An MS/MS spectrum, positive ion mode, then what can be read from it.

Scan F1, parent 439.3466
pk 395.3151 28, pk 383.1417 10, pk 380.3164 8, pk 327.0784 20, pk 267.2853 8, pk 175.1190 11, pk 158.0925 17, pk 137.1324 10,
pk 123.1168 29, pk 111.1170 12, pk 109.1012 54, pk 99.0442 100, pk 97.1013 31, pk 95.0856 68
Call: Low-mass fragments fit 137.1324 C10H17+, 123.1168 C9H15+, 111.1170 C8H15+, 109.1012 C8H13+, 97.1013 C7H13+, 95.0856 C7H11+. No formula scored well. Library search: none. Retention 18.2 min.

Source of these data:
Source: Mus musculus; MERS coronavirus
Mass spectrometer: LTQ Orbitrap Velos
Dose: 5x10^4 pfu
Material: lung
Strain: C57BL/6J-hDPP4
Treatment: icMERS-CoV MA1 infection, 5x10^4 pfu
Time: day 2
Method: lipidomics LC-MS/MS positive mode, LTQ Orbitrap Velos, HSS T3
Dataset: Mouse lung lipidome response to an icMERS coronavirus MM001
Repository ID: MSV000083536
